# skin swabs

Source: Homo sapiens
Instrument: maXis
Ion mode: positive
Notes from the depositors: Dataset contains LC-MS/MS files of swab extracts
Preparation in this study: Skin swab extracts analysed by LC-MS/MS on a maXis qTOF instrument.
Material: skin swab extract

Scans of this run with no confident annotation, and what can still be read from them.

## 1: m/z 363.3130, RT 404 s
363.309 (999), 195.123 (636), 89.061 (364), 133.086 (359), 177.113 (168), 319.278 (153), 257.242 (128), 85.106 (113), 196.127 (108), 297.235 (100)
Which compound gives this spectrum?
Tentatively 3,6,9,12-Tetraoxatetracosan-1-ol, CCCCCCCCCCCCOCCOCCOCCOCCO or a related isomer (C20H42O5, [M+H]+).

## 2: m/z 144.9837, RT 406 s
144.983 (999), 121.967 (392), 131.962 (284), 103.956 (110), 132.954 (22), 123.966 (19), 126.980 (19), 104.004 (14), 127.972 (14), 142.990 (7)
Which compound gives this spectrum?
Ion formula probably C5H2N2NaS+. This scan alone may not settle the call.

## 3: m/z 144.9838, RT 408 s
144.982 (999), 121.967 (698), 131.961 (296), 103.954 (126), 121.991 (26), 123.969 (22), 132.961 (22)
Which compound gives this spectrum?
Probably not a sample metabolite as such: chromium adduct ion, CrC2H7NO3+. (p = 0.86)

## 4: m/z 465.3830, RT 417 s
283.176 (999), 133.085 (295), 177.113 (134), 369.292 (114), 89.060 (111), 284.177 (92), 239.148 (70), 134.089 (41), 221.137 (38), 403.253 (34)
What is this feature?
Ion formula probably C25H53O7+. This scan alone may not settle the call. (p = 0.78).
Peak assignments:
m/z 283.176 C12H27O7+
m/z 239.148 C10H23O6+
Candidates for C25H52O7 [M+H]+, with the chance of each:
7% CCCCCCCCCCCCCOCCOCCOCCOCCOCCOCCO
3% CCCCCCCCC(CCCC)OCCOCCOCCOCCOCCOCCO
3% CCCCCCCC(CCCCC)OCCOCCOCCOCCOCCOCCO
3% CCCCCCC(CCCCC)COCCOCCOCCOCCOCCOCCO
3% CC(C)CCCCCCCCCCOCCOCCOCCOCCOCCOCCO
81% not listed

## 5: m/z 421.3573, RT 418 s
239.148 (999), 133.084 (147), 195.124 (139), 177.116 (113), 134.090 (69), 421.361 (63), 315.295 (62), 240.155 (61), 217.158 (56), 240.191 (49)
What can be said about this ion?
Likely formula C23H48O6 ([M+H]+, ion C23H49O6+). This scan alone may not settle the call. (p = 0.78).
Peak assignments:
m/z 239.148 C10H23O6+
m/z 217.158 C15H21O+
m/z 195.124 C8H19O5+
Candidates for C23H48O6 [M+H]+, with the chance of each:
27% 2-[2-[2-[2-(2-tridecoxyethoxy)ethoxy]ethoxy]ethoxy]ethanol, CCCCCCCCCCCCCOCCOCCOCCOCCOCCO
3% CCCCCCCCOCCOCCOCCOCCOCCOCCCCC
3% CCCCCCCOCCOCCOCCOCCOCCOCCCCCC
3% CCCCCCCC(CCCCC)OCCOCCOCCOCCOCCO
64% not listed

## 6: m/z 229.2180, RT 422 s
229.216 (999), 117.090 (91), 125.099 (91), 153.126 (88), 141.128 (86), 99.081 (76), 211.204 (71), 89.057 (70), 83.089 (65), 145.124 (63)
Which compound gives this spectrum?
Ion formula C14H29O2+; adduct and structure open. This scan alone may not settle the call.

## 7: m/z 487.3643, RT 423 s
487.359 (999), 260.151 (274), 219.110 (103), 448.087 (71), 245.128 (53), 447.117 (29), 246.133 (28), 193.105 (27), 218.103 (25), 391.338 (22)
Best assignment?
Ion formula probably C25H52NaO7+. Another ion of the same compound would help confirm this.

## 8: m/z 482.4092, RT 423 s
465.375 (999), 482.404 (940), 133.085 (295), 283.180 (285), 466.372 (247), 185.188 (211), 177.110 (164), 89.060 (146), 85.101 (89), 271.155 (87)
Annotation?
Ion formula C25H56NO7+; adduct and structure open. This scan alone may not settle the call. (p = 0.91).
Peak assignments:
m/z 482.404 C25H56NO7+ precursor
m/z 466.372 C24H52NO7+ loss of CH4
m/z 465.375 C25H53O7+ loss of NH3
m/z 185.188 C12H25O+
m/z 85.101 C6H13+

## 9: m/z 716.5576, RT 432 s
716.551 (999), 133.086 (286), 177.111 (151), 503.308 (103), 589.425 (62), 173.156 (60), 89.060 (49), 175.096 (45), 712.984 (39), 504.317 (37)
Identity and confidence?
Ion formula probably C36H78NO12+. This scan alone may not settle the call. (p = 0.72).
Peak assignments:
m/z 716.551 C36H78NO12+ precursor
m/z 503.308 C22H47O12+
m/z 177.111 C8H17O4+
m/z 175.096 C8H15O4+
m/z 133.086 C6H13O3+
m/z 89.060 C4H9O2+
Candidates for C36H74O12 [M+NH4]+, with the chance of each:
13% CCCCCCCCCCCCCCOCCOCCOCCOCCOCCOCCOCCOCCOCCOCCOCCO
87% not listed

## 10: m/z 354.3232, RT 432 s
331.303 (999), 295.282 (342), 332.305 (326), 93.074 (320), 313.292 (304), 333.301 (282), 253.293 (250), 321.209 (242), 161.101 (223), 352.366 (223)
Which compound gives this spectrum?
Formula: undetermined. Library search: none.

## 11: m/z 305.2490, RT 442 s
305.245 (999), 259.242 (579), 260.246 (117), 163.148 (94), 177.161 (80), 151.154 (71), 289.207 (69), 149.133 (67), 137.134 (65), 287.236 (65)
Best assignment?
Likely formula C20H32O2 ([M+H]+, ion C20H33O2+). This scan alone may not settle the call. (p = 0.77).
Peak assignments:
m/z 305.245 C20H33O2+ precursor
m/z 287.236 C20H31O+ loss of H2O
m/z 259.242 C19H31+ loss of CH2O2
m/z 163.148 C12H19+
m/z 149.133 C11H17+
m/z 137.134 C10H17+

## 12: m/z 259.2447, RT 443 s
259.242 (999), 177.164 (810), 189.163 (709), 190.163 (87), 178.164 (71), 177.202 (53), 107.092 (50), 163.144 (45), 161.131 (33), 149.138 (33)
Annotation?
Ion formula C19H31+; adduct and structure open. This scan alone may not settle the call. (p = 0.98).
Peak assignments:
m/z 259.242 C19H31+ precursor
m/z 189.163 C14H21+ loss of C5H10
m/z 177.164 C13H21+ loss of C6H10
m/z 161.131 C12H17+ loss of C7H14
Candidates, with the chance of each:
8% 5alpha-Androstan-3beta-ol, CC12CCCC1C1CCC3CC(O)CCC3(C)C1CC2 as [M+H-H2O]+
5% CCCC=CC=C(C)C=CC1=C(C)CCCC1(C)C as [M+H]+
87% not listed

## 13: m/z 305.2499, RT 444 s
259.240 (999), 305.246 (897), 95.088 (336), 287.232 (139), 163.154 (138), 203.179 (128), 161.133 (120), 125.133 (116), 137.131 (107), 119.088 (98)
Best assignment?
Likely formula C20H32O2 ([M+H]+, ion C20H33O2+). (p = 0.80).
Peak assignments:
m/z 305.246 C20H33O2+ precursor
m/z 259.240 C19H31+ loss of CH2O2
m/z 203.179 C15H23+
m/z 161.133 C12H17+
m/z 137.131 C10H17+
m/z 125.133 C9H17+
Candidates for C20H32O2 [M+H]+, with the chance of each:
30% Copalic acid, C=C1CCC2C(C)(C)CCCC2(C)C1CCC(C)=CC(=O)O
4% CC(C)C1CCC2(C)C(CCC3C4(C)CCCC32OC4=O)C1
66% not listed

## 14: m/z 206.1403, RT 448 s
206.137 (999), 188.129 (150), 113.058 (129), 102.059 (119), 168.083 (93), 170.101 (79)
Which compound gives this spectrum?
Tentatively Dexpanthenol, CC(C)(CO)C(O)C(=O)NCCCO or a related isomer (C9H19NO4, [M+H]+).

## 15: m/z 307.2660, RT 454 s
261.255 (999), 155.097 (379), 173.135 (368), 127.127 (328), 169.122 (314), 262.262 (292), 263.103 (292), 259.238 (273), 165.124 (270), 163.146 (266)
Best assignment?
Ion formula probably C20H35O2+. This scan alone may not settle the call.

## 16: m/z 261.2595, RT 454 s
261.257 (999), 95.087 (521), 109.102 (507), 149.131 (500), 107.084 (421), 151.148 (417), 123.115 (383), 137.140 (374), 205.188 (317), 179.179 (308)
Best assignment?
Ion formula probably C19H33+. (p = 0.62).
Peak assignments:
m/z 261.257 C19H33+ precursor
m/z 179.179 C13H23+ loss of C6H10
m/z 151.148 C11H19+
m/z 149.131 C11H17+
m/z 123.115 C9H15+
m/z 109.102 C8H13+
m/z 107.084 C8H11+
m/z 95.087 C7H11+

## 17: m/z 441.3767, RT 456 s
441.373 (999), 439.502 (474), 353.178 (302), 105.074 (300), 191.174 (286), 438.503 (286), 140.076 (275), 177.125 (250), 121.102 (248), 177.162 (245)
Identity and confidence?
Ion formula probably C30H49O2+. This scan alone may not settle the call. Some main peaks are unassigned, so the spectrum may be mixed.

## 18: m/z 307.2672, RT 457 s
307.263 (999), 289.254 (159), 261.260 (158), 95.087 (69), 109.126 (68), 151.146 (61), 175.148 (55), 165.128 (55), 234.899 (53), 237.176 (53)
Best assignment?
Losses from the precursor: CH2O2 to 261.260. By mass alone: 95.087 C7H11+. Formula: undetermined. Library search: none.

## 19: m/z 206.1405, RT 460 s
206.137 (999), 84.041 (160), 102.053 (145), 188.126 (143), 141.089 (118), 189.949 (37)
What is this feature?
Ion formula probably C9H20NO4+. (p = 0.60).
Peak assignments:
m/z 206.137 C9H20NO4+ precursor
m/z 188.126 C9H18NO3+ loss of H2O
m/z 141.089 C8H13O2+ loss of CH7NO2
m/z 102.053 C4H8NO2+
Candidates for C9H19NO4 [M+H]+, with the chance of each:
43% Dexpanthenol, CC(C)(CO)C(O)C(=O)NCCCO
57% not listed

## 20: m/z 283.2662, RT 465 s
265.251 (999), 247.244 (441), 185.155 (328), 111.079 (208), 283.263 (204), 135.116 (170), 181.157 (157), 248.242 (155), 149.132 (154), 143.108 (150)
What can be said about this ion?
Ion formula probably C18H35O2+. This scan alone may not settle the call. (p = 0.78).
Peak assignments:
m/z 283.263 C18H35O2+ precursor
m/z 265.251 C18H33O+ loss of H2O
m/z 247.244 C18H31+ loss of 2 H2O
m/z 185.155 C11H21O2+ loss of C7H14
m/z 181.157 C12H21O+
m/z 149.132 C11H17+
m/z 143.108 C8H15O2+
m/z 135.116 C10H15+
m/z 111.079 C7H11O+

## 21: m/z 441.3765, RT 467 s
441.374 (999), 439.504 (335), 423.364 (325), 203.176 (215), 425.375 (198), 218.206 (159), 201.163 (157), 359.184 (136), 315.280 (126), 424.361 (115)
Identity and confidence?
Ion formula probably C30H49O2+. This scan alone may not settle the call.

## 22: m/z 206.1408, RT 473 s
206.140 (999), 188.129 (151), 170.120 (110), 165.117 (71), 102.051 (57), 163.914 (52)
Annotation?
Ion formula C9H20NO4+; adduct and structure open.

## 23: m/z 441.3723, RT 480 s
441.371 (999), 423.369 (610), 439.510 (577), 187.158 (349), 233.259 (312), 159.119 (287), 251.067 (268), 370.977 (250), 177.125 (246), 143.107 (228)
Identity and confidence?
Ion formula probably C30H49O2+. This scan alone may not settle the call. Some main peaks are unassigned, so the spectrum may be mixed.

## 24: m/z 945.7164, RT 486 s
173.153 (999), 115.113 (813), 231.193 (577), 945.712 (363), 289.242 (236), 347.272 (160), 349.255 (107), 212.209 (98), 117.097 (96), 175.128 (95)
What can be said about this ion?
By mass alone: 115.113 C7H15O+. Formula: undetermined. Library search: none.

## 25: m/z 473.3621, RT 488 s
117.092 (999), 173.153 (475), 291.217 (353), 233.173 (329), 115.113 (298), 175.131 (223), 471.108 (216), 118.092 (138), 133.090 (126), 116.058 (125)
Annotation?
Ion formula probably C30H49O4+. (p = 0.69).
Peak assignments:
m/z 233.173 C12H25O4+
m/z 175.131 C9H19O3+
m/z 173.153 C10H21O2+
m/z 117.092 C6H13O2+
m/z 115.113 C7H15O+
Candidates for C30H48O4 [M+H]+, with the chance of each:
7% Echinocystic acid, CC1(C)CCC2(C(=O)O)C(O)CC3(C)C(=CCC4C5(C)CCC(O)C(C)(C)C5CCC43C)C2C1
4% Hederagenin, CC1(C)CCC2(C(=O)O)CCC3(C)C(=CCC4C5(C)CCC(O)C(C)(CO)C5CCC43C)C2C1
3% Pomolic acid, CC1CCC2(C(=O)O)CCC3(C)C(=CCC4C5(C)CCC(O)C(C)(C)C5CCC43C)C2C1(C)O
86% not listed

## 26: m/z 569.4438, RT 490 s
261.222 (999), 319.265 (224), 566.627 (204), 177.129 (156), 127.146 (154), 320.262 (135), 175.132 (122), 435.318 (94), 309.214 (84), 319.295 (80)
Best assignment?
By mass alone: 127.146 C9H19+. Ranked ion formulas (unconfirmed): C32H62N2O4P+ 0.16. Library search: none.

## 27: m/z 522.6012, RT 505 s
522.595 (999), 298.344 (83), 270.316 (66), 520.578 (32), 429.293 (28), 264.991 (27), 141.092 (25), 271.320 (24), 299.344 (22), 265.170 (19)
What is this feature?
Ion formula probably C36H76N+. The call may need more than this one scan.

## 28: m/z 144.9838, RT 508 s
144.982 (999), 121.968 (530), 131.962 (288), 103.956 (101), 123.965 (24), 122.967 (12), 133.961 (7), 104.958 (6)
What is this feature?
Ion formula probably C5H2N2NaS+.

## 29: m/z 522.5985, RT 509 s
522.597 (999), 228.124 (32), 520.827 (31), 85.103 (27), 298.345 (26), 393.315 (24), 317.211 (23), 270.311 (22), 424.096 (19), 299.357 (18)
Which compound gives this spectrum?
Ion formula probably C36H76N+. This scan alone may not settle the call.

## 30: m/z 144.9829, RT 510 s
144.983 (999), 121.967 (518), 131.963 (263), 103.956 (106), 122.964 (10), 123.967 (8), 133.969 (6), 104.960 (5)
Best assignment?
Probably not a sample metabolite as such: chromium adduct ion, CrC2H7NO3+. (p = 0.86)

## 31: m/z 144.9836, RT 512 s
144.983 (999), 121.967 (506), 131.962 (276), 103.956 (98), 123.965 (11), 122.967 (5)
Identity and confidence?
Probably not a sample metabolite as such: chromium adduct ion, CrC2H7NO3+. (p = 0.86)

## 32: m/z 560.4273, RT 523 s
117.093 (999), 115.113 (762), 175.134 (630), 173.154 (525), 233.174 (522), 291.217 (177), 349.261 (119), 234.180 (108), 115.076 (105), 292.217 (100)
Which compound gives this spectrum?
By mass alone: 117.093 C6H13O2+, 115.113 C7H15O+. Ranked ion formulas (unconfirmed): C34H58NO5+ 0.18. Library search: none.

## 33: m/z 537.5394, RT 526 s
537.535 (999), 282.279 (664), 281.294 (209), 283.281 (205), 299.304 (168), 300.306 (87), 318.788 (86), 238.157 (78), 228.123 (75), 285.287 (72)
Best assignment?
Tentatively N-[2-(hexadecanoylamino)ethyl]hexadecanamide, CCCCCCCCCCCCCCCC(=O)NCCNC(=O)CCCCCCCCCCCCCCC or a related isomer (C34H68N2O2, [M+H]+). Class: Fatty Acyls. This scan alone may not settle the call. (p = 0.61).
Peak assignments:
m/z 537.535 C34H69N2O2+ precursor
m/z 299.304 C18H39N2O+
m/z 285.287 C17H37N2O+
m/z 282.279 C18H36NO+
m/z 281.294 C18H37N2+
Candidates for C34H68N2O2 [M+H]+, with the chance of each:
61% N-[2-(hexadecanoylamino)ethyl]hexadecanamide, CCCCCCCCCCCCCCCC(=O)NCCNC(=O)CCCCCCCCCCCCCCC
39% not listed

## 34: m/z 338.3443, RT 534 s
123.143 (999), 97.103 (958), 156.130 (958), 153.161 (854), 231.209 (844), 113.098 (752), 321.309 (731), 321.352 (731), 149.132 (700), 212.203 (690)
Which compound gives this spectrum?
Ion formula probably C22H44NO+. This scan alone may not settle the call.
